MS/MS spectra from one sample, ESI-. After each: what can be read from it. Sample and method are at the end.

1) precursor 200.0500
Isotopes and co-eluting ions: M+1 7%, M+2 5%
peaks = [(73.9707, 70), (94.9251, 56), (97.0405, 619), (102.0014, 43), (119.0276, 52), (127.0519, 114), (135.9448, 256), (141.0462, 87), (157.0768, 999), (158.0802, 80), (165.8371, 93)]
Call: Assigned ions: 127.0519 C5H7N2O2-, 97.0405 C4H5N2O-. Tentative composition C7H10N3O2S-. Much of the strong signal is not assigned to this ion. RT = 2.8 min Collision energy 30.

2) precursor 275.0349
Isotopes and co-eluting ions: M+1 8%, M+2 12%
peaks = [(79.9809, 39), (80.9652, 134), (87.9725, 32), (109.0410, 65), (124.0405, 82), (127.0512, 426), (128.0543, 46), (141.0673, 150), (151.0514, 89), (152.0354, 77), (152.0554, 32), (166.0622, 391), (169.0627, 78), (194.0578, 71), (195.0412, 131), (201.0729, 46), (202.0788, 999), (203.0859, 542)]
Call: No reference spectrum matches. No confident formula. By mass alone: 141.0673 C6H9N2O2-, 127.0512 C5H7N2O2-, 124.0405 C6H6NO2-, 109.0410 C5H5N2O-. RT = 2.8 min Collision energy 30.

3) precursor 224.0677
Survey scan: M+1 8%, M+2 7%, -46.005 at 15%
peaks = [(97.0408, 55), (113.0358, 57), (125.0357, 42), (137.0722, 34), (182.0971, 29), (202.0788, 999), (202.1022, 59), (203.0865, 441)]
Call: Tentative composition C9H10N3O4-. This ion alone may not settle the call. Much of the strong signal is not assigned to this ion. RT = 2.8 min Collision energy 30.

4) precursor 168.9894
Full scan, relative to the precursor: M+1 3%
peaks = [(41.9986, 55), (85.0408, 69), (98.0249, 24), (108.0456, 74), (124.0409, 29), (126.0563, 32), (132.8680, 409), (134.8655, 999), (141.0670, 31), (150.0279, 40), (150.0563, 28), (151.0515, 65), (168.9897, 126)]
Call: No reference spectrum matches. No confident formula. RT = 2.8 min Collision energy 30.

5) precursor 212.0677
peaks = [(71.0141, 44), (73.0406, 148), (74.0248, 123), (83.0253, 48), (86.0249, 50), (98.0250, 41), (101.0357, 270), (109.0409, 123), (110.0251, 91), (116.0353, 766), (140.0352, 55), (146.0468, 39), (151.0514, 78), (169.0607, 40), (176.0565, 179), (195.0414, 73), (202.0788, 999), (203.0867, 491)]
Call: Peaks explained: 116.0353 C4H6NO3-, 101.0357 C3H5N2O2-, 73.0406 C2H5N2O-. Tentative composition C8H10N3O4-. Much of the strong signal is not assigned to this ion. The spectrum may be mixed. RT = 2.8 min Collision energy 30.

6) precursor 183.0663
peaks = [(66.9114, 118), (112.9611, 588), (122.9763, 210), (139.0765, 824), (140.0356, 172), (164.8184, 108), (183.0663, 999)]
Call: Ion formula C9H11O4-; adduct and structure open. A better scan would help confirm this. The spectrum may be mixed. RT = 2.8 min Collision energy 30.

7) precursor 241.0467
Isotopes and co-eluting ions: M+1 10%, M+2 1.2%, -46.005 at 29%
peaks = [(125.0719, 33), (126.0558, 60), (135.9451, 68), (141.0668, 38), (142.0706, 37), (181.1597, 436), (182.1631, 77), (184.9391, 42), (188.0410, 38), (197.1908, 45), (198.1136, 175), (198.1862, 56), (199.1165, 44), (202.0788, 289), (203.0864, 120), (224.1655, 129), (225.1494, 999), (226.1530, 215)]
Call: Ion formula C9H9N2O6-; adduct and structure open. A better scan would help confirm this. Much of the strong signal is not assigned to this ion. RT = 2.8 min Collision energy 30.

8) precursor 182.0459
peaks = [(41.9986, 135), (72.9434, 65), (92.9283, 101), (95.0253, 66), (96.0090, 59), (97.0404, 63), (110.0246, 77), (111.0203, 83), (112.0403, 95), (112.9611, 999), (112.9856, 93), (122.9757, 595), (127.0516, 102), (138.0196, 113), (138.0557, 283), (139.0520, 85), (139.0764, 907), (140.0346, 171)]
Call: Tentative composition C8H8NO4-. This ion alone may not settle the call. Much of the strong signal is not assigned to this ion. The spectrum may be mixed. RT = 2.8 min Collision energy 30.

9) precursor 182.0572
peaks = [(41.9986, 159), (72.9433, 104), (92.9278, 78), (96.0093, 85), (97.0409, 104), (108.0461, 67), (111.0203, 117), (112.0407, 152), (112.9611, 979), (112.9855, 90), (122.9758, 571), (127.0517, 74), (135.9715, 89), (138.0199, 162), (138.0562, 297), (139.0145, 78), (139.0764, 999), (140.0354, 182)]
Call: Tentative composition C7H8N3O3-. This ion alone may not settle the call. Much of the strong signal is not assigned to this ion. The spectrum may be mixed. RT = 2.8 min Collision energy 30.

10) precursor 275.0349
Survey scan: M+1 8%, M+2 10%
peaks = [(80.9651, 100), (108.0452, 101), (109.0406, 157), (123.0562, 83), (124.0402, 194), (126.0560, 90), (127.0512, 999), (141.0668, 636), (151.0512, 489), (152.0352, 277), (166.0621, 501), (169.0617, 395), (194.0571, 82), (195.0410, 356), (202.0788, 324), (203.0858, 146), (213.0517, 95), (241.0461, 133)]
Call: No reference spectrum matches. No confident formula. Neutral losses: H2S to 241.0461. By mass alone: 169.0617 C7H9N2O3-, 141.0668 C6H9N2O2-, 127.0512 C5H7N2O2-, 126.0560 C6H8NO2-, 124.0402 C6H6NO2-, 123.0562 C6H7N2O-, 109.0406 C5H5N2O-, 108.0452 C6H6NO-. RT = 2.8 min Collision energy 30.

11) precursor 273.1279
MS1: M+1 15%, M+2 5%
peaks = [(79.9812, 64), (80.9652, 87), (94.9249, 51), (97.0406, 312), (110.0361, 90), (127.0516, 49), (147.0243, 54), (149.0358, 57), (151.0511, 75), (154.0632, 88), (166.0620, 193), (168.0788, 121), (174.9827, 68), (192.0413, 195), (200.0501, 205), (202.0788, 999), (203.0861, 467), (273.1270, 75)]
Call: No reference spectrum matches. No confident formula. By mass alone: 97.0406 C4H5N2O-. RT = 2.8 min Collision energy 30.

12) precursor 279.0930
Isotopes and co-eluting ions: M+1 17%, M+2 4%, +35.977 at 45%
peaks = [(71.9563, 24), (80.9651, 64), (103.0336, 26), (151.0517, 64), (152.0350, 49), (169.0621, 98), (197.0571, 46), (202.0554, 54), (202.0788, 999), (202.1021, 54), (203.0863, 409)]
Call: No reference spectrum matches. Tentative formulas, best first: C20H11N2- (45% of fragment height). RT = 2.8 min Collision energy 30.

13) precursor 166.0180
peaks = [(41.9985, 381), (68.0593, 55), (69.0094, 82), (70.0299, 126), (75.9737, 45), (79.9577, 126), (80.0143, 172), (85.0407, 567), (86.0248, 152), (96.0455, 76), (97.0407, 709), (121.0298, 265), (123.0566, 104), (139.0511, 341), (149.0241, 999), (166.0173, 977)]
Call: Peaks explained: 80.0143 C4H2NO-, 41.9985 CNO-. Tentative composition C4H8NO4S-. Much of the strong signal is not assigned to this ion. The spectrum may be mixed. RT = 2.8 min Collision energy 30.

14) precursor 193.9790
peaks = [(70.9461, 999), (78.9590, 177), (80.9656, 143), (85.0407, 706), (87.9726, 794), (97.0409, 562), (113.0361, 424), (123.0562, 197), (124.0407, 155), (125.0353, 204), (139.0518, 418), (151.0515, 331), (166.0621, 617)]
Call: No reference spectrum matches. No confident formula. The spectrum may be mixed. RT = 2.8 min Collision energy 30.

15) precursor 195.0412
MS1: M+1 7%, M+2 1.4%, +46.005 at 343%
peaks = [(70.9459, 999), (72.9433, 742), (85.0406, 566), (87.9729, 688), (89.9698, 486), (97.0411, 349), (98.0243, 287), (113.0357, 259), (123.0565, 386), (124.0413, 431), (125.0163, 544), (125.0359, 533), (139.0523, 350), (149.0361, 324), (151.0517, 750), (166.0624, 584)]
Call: Tentative composition C8H7N2O4-. This ion alone may not settle the call. RT = 2.8 min Collision energy 30.

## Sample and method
Acquired on: Thermo Orbitrap Exploris 120
Sample: run type: pooled QC; material: Tumor cells; chromatography: HILIC; ACQUITY UPLC BEH Amide (150 x 2.1 mm, 1.7 μm)
Dataset: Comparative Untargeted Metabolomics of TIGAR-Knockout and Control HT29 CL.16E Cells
